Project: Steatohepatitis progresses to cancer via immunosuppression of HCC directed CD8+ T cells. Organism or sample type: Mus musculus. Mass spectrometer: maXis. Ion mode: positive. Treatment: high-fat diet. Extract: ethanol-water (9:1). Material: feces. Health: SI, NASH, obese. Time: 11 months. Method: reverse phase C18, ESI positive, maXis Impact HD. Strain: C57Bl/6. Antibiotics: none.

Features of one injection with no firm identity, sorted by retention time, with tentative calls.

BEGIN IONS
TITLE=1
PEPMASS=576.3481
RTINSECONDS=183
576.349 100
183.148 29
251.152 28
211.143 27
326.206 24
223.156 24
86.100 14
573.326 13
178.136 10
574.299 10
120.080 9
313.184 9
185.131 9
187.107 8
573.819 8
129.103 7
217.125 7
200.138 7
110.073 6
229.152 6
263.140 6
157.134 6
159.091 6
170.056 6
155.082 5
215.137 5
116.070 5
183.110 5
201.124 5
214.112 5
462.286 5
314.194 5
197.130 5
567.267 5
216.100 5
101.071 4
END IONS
Ion C28H46N7O6+, likely [M+H]+ of C28H45N7O6; structure open. Likely class: Polypeptides. A better scan would help confirm this. (p = 0.85).
Candidates for C28H45N7O6 [M+H]+, with the chance of each: CC(C)CC(NC(=O)C1CCCN1C(=O)C(CC(C)C)NC(=O)C(N)Cc1cnc[nH]1)C(=O)N1CCCC1C(=O)O, p=0.11; CCC(C)C(NC(=O)C1CCCN1C(=O)C(NC(=O)C(N)Cc1cnc[nH]1)C(C)CC)C(=O)N1CCCC1C(=O)O (in silico), p=0.03; CCC(C)C(NC(=O)C(N)Cc1cnc[nH]1)C(=O)N1CCCC1C(=O)NC(CC(C)C)C(=O)N1CCCC1C(=O)O (in silico), p=0.03; other, p=0.83
Annotated peaks: 101.071 C4H9N2O+; 116.070 C5H10NO2+; 155.082 C7H11N2O2+; 157.134 C8H17N2O+; 159.091 C10H11N2+; 170.056 C6H8N3O3+; 183.148 C10H19N2O+; 187.107 C8H15N2O3+; 201.124 C9H17N2O3+; 211.143 C9H17N5O+•; 216.100 C9H10N7+; 223.156 C11H19N4O+; 251.152 C14H21NO3+•; 263.140 C14H19N2O3+; 313.184 C9H25N6O6+; 314.194 C12H24N7O3+; 326.206 C14H26N6O3+•; 576.349 precursor

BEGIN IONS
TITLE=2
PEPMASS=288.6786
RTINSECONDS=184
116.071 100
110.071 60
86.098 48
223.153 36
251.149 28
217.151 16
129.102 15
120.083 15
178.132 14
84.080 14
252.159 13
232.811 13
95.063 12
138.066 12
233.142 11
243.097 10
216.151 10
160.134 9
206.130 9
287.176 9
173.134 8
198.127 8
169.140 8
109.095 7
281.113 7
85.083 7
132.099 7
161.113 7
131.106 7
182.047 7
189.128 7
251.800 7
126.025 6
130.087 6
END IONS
Low-mass fragments fit 84.080 C5H10N+.

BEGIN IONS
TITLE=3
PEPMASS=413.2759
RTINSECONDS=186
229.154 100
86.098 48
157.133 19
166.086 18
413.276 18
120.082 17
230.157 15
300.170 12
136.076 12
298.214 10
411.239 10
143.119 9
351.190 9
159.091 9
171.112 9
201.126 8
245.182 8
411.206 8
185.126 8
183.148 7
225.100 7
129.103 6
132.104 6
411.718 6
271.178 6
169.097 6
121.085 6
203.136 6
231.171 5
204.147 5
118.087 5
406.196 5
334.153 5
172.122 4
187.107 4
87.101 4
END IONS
Ion C20H37N4O5+, likely [M+H]+ of C20H36N4O5; structure open.

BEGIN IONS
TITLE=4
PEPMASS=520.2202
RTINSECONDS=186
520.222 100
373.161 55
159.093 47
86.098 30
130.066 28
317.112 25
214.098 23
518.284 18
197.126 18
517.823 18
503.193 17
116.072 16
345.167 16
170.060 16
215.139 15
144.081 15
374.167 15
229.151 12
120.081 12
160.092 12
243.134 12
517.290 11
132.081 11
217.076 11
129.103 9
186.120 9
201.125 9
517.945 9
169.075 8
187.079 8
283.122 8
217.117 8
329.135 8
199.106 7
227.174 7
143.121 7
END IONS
Low-mass fragments fit 144.081 C10H10N+, 132.081 C9H10N+, 129.103 C6H13N2O+, 120.081 C8H10N+.

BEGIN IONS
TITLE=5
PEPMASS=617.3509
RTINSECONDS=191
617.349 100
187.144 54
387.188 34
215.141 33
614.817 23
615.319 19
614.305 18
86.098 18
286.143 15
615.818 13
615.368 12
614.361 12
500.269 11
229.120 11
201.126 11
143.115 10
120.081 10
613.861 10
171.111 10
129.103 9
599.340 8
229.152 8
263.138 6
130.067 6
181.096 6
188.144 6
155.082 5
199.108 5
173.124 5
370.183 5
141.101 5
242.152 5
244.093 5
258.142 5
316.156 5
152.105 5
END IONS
Low-mass fragments fit 155.082 C7H11N2O2+, 129.103 C6H13N2O+, 120.081 C8H10N+.

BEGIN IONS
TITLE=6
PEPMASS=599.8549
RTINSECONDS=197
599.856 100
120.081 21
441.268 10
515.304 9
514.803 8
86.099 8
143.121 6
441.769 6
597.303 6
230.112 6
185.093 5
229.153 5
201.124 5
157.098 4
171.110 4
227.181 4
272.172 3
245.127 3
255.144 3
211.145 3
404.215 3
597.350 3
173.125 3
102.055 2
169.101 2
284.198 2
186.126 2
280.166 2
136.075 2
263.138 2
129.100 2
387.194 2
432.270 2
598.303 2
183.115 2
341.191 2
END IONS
Low-mass fragments fit 169.101 C13H13+, 120.081 C8H10N+, 102.055 C4H8NO2+.

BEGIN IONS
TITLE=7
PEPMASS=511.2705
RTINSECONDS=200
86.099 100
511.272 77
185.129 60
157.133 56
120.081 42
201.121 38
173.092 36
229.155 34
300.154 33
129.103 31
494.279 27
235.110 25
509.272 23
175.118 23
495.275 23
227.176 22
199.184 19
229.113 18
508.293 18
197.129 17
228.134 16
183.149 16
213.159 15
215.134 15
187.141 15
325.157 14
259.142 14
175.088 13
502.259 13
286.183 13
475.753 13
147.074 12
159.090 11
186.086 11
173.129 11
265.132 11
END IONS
Low-mass fragments fit 173.129 C8H17N2O2+, 173.092 C7H13N2O3+, 129.103 C6H13N2O+, 120.081 C8H10N+.

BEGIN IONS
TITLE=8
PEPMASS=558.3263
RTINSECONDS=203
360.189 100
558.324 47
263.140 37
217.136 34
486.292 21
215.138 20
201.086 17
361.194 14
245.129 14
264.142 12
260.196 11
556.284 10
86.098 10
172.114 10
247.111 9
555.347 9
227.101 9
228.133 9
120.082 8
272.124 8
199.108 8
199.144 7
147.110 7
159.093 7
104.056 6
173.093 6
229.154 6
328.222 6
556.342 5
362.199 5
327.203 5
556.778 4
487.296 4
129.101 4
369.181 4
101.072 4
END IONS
[M+H]+ of C29H43N5O6; probably CC(C)C(N)C(=O)NC(C(=O)N1CCCC1C(=O)N1CCCC1C(=O)NC(Cc1ccccc1)C(=O)O)C(C)C or a near isomer. Likely class: Polypeptides. A better scan would help confirm this. (p = 0.72).
Candidates for C29H43N5O6 [M+H]+, with the chance of each: CC(C)C(N)C(=O)NC(C(=O)N1CCCC1C(=O)N1CCCC1C(=O)NC(Cc1ccccc1)C(=O)O)C(C)C, p=0.72; other, p=0.28
Annotated peaks: 120.082 C8H10N+; 159.093 C10H11N2+; 173.093 C7H13N2O3+; 199.108 C9H15N2O3+; 199.144 C10H19N2O2+; 201.086 C6H11N5O3+•; 245.129 C14H17N2O2+; 260.196 C12H26N3O3+; 263.140 C14H19N2O3+; 272.124 C11H18N3O5+; 327.203 C15H27N4O4+; 360.189 C14H26N5O6+; 369.181 C21H25N2O4+; 558.324 precursor

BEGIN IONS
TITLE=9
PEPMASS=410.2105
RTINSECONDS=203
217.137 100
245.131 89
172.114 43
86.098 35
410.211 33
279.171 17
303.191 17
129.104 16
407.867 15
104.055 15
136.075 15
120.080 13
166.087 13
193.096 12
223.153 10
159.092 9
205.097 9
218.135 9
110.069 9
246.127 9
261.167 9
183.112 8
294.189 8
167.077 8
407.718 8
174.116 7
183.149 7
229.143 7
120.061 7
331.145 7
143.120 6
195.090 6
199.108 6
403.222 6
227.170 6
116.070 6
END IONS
Ion C20H32N3O4S+, likely [M+H]+ of C20H31N3O4S; structure open. (p = 0.81).
Candidates for C20H31N3O4S [M+H]+, with the chance of each: Met-Leu-Phe acetate salt, CSCCC(N)C(=O)NC(CC(C)C)C(=O)NC(Cc1ccccc1)C(=O)O, p=0.21; Leu-Met-Phe, CSCCC(NC(=O)C(N)CC(C)C)C(=O)NC(Cc1ccccc1)C(=O)O, p=0.18; Met-Ile-Phe, CCC(C)C(NC(=O)C(N)CCSC)C(=O)NC(Cc1ccccc1)C(=O)O, p=0.11; Ile-Met-Phe, CCC(C)C(N)C(=O)NC(CCSC)C(=O)NC(Cc1ccccc1)C(=O)O, p=0.10; other, p=0.40
Annotated peaks: 136.075 C8H10NO+; 159.092 C10H11N2+; 183.112 C9H15N2O2+; 183.149 C10H19N2O+; 193.096 C10H13N2O2+; 199.108 C9H15N2O3+; 205.097 C11H13N2O2+; 217.137 C10H21N2OS+; 229.143 C12H21O4+; 245.131 C11H21N2O2S+; 246.127 C10H20N3O2S+; 261.167 C17H25S+; 279.171 C15H23N2O3+; 294.189 C17H28NOS+; 410.211 precursor

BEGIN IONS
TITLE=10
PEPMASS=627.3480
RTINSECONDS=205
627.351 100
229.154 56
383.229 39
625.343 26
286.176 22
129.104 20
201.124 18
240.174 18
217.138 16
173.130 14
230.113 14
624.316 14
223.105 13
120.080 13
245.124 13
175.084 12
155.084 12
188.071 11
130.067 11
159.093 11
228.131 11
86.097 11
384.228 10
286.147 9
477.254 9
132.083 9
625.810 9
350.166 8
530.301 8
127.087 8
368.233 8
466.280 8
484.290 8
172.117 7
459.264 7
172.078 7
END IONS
Ion formula probably C32H47N6O7+. (p = 0.60).
Candidates for C32H46N6O7 [M+H]+, with the chance of each: Isoleucine, L-prolyl-phenylalanyl-prolylglycyl-prolyl-, CCC(C)C(NC(=O)C1CCCN1C(=O)CNC(=O)C1CCCN1C(=O)C(Cc1ccccc1)NC(=O)C1CCCN1)C(=O)O, p=0.39; other, p=0.61
Annotated peaks: 86.097 C5H12N+; 120.080 C8H10N+; 127.087 C6H11N2O+; 188.071 C11H10NO2+; 201.124 C9H17N2O3+; 228.131 C5H18N5O5+; 245.124 C9H17N4O4+; 286.147 C20H18N2+•; 286.176 C13H24N3O4+; 350.166 C12H24N5O7+; 368.233 C22H30N3O2+; 383.229 C18H31N4O5+; 384.228 C22H30N3O3+; 459.264 C29H35N2O3+; 477.254 C30H31N5O+•; 627.351 precursor

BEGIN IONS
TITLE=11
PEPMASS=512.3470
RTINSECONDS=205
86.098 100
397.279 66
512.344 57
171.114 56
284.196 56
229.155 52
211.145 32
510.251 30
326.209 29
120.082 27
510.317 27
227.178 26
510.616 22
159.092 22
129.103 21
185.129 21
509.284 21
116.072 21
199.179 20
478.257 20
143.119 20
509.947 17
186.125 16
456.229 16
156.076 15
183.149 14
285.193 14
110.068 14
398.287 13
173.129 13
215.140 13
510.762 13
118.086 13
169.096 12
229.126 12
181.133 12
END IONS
Low-mass fragments fit 173.129 C8H17N2O2+, 159.092 C10H11N2+, 118.086 C5H12NO2+.

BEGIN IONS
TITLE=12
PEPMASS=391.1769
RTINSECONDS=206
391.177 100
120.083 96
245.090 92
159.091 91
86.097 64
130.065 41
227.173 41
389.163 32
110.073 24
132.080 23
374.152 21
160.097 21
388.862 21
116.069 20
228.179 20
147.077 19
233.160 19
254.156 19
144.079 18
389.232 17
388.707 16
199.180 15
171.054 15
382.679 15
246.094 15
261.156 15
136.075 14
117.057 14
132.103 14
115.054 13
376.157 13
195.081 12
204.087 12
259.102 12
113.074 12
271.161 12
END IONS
Ion formula probably C22H23N4O3+.

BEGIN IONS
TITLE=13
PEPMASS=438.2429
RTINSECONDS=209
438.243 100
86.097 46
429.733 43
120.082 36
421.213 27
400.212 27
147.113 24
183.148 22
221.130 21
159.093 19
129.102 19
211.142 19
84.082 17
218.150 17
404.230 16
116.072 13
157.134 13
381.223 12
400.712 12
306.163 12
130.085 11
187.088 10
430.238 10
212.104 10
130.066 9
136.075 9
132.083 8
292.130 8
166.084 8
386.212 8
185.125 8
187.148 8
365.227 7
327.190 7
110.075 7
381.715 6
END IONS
Low-mass fragments fit 157.134 C8H17N2O+, 147.113 C6H15N2O2+, 129.102 C6H13N2O+.

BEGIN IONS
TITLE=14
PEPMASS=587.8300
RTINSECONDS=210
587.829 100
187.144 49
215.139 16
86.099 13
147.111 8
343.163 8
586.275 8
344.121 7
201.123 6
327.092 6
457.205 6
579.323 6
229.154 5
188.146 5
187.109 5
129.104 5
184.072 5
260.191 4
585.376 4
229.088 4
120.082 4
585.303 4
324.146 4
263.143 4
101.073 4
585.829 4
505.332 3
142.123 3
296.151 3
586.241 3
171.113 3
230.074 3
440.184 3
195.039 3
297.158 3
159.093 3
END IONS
Low-mass fragments fit 171.113 C8H15N2O2+, 142.123 C8H16NO+.

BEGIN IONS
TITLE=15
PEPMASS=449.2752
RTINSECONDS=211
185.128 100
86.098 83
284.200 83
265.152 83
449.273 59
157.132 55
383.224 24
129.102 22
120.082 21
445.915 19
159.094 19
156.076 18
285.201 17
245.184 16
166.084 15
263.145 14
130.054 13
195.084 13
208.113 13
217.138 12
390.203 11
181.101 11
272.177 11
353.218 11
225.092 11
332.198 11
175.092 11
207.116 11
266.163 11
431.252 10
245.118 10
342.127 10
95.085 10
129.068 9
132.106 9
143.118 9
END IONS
Precursor loses C3H9N to 390.203. Low-mass fragments fit 143.118 C7H15N2O+, 129.102 C6H13N2O+, 95.085 C7H11+.
